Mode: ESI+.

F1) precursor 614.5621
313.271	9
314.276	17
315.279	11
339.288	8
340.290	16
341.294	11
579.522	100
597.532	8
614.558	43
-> Ion formula probably C37H74NO5+. What was isolated is the M+2 isotope of that ion. Observed at 476 s.

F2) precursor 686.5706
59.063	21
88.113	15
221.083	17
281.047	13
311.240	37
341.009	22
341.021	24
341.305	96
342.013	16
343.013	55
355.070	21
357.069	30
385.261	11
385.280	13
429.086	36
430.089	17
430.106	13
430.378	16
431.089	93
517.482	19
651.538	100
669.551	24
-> Likely formula C43H72O5 ([M+NH4]+, ion C43H76NO5+). Observed at 479 s.

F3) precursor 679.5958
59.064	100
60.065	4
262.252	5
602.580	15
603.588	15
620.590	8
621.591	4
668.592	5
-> Ion formula probably C41H79N2O5+. This ion alone may not settle the call. Observed at 484 s.

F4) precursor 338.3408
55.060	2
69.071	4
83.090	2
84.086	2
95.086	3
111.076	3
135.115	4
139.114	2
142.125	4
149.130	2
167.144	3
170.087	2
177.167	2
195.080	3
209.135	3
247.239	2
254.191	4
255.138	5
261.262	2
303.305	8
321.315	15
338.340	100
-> Ion formula C22H44NO+; adduct and structure open. Observed at 488 s.

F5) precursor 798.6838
149.024	6	C8H5O3+
184.070	11
250.250	6
264.268	14	C18H34N+
391.282	40	C24H39O4+
497.397	7
511.403	4
593.578	6
600.603	14	C41H78NO+ loss of C6H14O7
615.592	5	C38H79O5+ loss of C9H13NO3
618.617	39	C41H80NO2+ loss of C6H12O6
636.620	6
636.638	5
657.602	62	C40H81O6+ loss of C7H11NO2
739.560	14
763.651	10
780.661	100
780.744	4
781.580	8
-> Ion formula C47H92NO8+; adduct and structure open. Observed at 489 s.

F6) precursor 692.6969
59.064	29
309.326	8	C20H41N2+
310.310	12	C20H40NO+
327.333	11
577.516	38
593.595	100	C38H77N2O2+ loss of C6H13N
616.605	8
629.601	9
-> Tentatively the lipid FA 22:1 amide (C22H43NO, [2M+NH4]+). This ion alone may not settle the call. Observed at 491 s.

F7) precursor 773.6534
184.072	5	C5H15NO4P+
264.267	7	C18H34N+
395.340	6
396.351	5
614.617	25
632.628	100
658.567	5
755.634	14
-> Tentatively the lipid PE-Cer 42:1;O2 (C44H89N2O6P, [M+H]+). Observed at 494 s.

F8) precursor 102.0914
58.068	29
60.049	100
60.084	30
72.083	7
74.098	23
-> Ion formula probably C5H12NO+. Observed at 495 s.

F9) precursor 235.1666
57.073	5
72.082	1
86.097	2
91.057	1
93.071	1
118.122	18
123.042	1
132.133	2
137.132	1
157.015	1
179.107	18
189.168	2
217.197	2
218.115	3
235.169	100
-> Tentatively 3,5-Ditert-butyl-4-hydroxybenzaldehyde, CC(C)(C)c1cc(C=O)cc(C(C)(C)C)c1O or a related isomer (C15H22O2, [M+H]+). Observed at 495 s.

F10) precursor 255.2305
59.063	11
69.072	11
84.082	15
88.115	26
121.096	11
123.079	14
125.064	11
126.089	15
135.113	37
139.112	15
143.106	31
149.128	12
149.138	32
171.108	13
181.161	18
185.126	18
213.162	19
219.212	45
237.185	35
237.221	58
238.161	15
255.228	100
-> Mass differences fit H2O to 237.221. Fragments with one fitting formula: 139.112 C9H15O+. Observed at 496 s.

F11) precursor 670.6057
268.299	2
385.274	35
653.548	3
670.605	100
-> Ion formula C42H81NNaO3+; adduct and structure open. This ion alone may not settle the call. Observed at 497 s.

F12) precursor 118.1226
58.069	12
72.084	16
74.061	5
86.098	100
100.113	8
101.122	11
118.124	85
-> Ion formula probably C6H16NO+. The call may need more than this one scan. Some main peaks are unassigned, so the spectrum may be mixed. Observed at 498 s.

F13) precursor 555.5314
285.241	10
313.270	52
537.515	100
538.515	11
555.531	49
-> Ion formula C35H71O4+; adduct and structure open. This scan alone may not settle the call. Observed at 501 s.

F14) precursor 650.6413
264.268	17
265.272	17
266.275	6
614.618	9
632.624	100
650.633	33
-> Ion formula probably C42H84NO3+. The call may need more than this one scan. Observed at 502 s.

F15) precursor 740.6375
118.123	8
439.351	4
467.372	61	C28H51O5+
551.501	25	C35H67O4+ loss of C9H19NO3
680.530	4
740.639	100	C44H86NO7+ precursor
-> Ion formula probably C44H86NO7+. Observed at 502 s.

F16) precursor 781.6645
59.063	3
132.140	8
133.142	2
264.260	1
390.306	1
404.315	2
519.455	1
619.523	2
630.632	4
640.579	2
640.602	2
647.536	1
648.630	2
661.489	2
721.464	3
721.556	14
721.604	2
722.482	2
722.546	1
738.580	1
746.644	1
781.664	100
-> Ion formula probably C46H89N2O7+. This ion alone may not settle the call. Observed at 502 s.

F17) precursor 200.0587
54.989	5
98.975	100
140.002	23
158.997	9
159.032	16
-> Reads as calcium adduct ion (CaC7H14NO3+). Observed at 503 s.

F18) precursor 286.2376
59.062	6
81.073	7
85.106	5
88.114	11
95.088	6
121.101	10	C9H13+ loss of C7H19NO3
127.115	5
135.082	5
149.100	5
155.142	6	C10H19O+ loss of C6H13NO2
159.121	5
191.179	7	C14H23+ loss of C2H9NO3
205.193	6
215.176	11
223.207	7
233.195	8
251.161	5
251.201	78	C16H27O2+ loss of H2O + NH3
269.141	5
269.210	100	C16H29O3+ loss of NH3
269.246	13
286.236	33	C16H32NO3+ precursor
-> Ion formula probably C16H32NO3+. This ion alone may not settle the call. Observed at 504 s.

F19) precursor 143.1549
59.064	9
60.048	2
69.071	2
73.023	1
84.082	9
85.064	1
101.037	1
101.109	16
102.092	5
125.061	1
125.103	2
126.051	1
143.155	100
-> Mass differences fit C3H6 to 101.109, C3H9N to 84.082. Fragments with one fitting formula: 69.071 C5H9+. Observed at 506 s.

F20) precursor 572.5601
285.243	5	C17H33O3+
313.273	41	C19H37O3+
537.525	100	C35H69O3+ loss of H2O + NH3
555.532	34	C35H71O4+ loss of NH3
572.564	31	C35H74NO4+ precursor
-> Ion formula probably C35H74NO4+. Observed at 506 s.

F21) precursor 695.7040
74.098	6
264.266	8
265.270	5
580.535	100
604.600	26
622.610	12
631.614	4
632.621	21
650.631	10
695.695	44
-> Likely inorganic or metal-containing ion. Observed at 507 s.

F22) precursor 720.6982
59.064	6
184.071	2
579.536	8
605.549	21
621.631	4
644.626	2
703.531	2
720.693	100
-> Tentative formulas, best first: C50H90NO+, score 0.40. Observed at 517 s.

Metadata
Source: Homo sapiens
Study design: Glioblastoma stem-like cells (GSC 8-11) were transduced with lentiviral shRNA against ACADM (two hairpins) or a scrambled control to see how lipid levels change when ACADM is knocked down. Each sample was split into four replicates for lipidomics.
Sample metadata: material: cultured cells; strain: GSC 8-11; genotype: ACADM knockdown (shACADM6)
Title: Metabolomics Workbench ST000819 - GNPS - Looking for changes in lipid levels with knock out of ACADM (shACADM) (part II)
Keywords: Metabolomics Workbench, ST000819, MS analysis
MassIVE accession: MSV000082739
